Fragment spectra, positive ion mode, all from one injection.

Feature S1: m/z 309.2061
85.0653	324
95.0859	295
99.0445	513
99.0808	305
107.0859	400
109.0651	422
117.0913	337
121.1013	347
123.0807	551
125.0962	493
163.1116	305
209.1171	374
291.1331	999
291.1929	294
The ion is C18H29O4+. Confidence 0.99. RT 173 s.
Peaks:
85.0653: C5H9O+
95.0859: C7H11+
99.0445: C5H7O2+
99.0808: C6H11O+
107.0859: C8H11+
109.0651: C7H9O+
117.0913: C6H13O2+ (C12H16O2 lost)
121.1013: C9H13+ (C9H16O4 lost)
125.0962: C8H13O+ (C10H16O3 lost)
163.1116: C11H15O+ (C7H14O3 lost)
209.1171: C12H17O3+ (C6H12O lost)

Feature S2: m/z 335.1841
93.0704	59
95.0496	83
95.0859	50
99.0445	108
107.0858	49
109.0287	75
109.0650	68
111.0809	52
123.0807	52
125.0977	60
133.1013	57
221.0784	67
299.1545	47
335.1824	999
Low-mass fragments fit 133.1013 C10H13+, 111.0809 C7H11O+, 109.0650 C7H9O+, 109.0287 C6H5O2+, 107.0858 C8H11+, 99.0445 C5H7O2+, 95.0859 C7H11+, 95.0496 C6H7O+, 93.0704 C7H9+. No confident formula. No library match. RT 182 s.

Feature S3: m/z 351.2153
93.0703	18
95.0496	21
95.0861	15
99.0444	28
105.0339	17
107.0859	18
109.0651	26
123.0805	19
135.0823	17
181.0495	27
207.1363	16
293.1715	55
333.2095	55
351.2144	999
Low-mass fragments fit 109.0651 C7H9O+, 107.0859 C8H11+, 99.0444 C5H7O2+, 95.0861 C7H11+, 95.0496 C6H7O+, 93.0703 C7H9+. No confident formula. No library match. RT 177 s.

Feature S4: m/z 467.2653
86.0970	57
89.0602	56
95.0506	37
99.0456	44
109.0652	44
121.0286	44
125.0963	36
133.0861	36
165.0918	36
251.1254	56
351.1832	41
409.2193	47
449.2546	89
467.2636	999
Mass differences fit H2O to 449.2546. Low-mass fragments fit 165.0918 C10H13O2+, 133.0861 C6H13O3+, 125.0963 C8H13O+, 109.0652 C7H9O+, 89.0602 C4H9O2+, 86.0970 C5H12N+. Possible markers: 133.0861 (polyethylene glycol unit), 89.0602 (polyethylene glycol unit), 86.0970 (leucine or isoleucine immonium). No confident formula. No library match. RT 182 s.

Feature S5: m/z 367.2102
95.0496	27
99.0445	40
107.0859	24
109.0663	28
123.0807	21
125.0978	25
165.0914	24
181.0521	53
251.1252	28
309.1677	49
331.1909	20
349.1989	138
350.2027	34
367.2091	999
Ion C18H32NaO6+, likely [M+Na]+ of C18H32O6; structure open. This scan alone may not settle the call. Confidence 0.83. RT 174 s.
Peaks:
95.0496: C6H7O+
99.0445: C5H7O2+
107.0859: C8H11+
165.0914: C10H13O2+
251.1252: C12H20NaO4+ (C6H12O2 lost)
309.1677: C15H26NaO5+ (C3H6O lost)
349.1989: C18H30NaO5+ (H2O lost)
367.2091: C18H32NaO6+ (precursor)
Structure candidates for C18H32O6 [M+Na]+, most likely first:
delta14-9-PhytoF, CCC(O)C=CC(O)C1CC(O)C(CCCCCCCC(=O)O)O1, p=0.07
delta10-13-PhytoF, CCC1OC(C(O)C=CC(O)CCCCCCCC(=O)O)CC1O, p=0.04
FA 18:2+4O, CCC(O)C1CC(O)C(C=CC(O)CCCCCCCC(=O)O)O1, p=0.03
delta14-10-PhytoF, CCC(O)C=CC1OC(C(O)CCCCCCCC(=O)O)CC1O, p=0.03
none of these, p=0.83

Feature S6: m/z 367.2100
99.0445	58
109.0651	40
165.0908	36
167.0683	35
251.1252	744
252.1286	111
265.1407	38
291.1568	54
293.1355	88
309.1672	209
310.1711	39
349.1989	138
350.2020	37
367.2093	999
Probably not a sample metabolite as such: magnesium adduct ion, MgC16H36O5Cl+. Confidence 0.67. RT 180 s.

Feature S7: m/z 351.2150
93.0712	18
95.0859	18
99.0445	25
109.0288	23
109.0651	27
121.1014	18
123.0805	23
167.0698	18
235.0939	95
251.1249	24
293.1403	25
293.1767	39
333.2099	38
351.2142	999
Tentative composition C18H32NaO5+. Confidence 0.61. RT 183 s.
Peaks:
95.0859: C7H11+
99.0445: C5H7O2+
109.0288: C6H5O2+
109.0651: C7H9O+
121.1014: C9H13+
167.0698: C9H11O3+ (C9H21NaO2 lost)
235.0939: C11H16NaO4+ (C7H16O lost)
251.1249: C12H20NaO4+ (C6H12O lost)
351.2142: C18H32NaO5+ (precursor)

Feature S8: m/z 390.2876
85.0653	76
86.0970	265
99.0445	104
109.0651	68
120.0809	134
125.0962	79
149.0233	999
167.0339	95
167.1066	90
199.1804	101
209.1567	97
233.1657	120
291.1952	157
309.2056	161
Low-mass fragments fit 125.0962 C8H13O+, 120.0809 C8H10N+, 109.0651 C7H9O+, 99.0445 C5H7O2+, 86.0970 C5H12N+, 85.0653 C5H9O+. Possible markers: 86.0970 (leucine or isoleucine immonium). No confident formula. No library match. RT 173 s.

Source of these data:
Source: Homo sapiens
MS platform: Q Exactive
Preparation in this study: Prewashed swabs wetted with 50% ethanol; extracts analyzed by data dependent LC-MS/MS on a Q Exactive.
Extract: 50% ethanol swab
Material: skin and surface swab
Title: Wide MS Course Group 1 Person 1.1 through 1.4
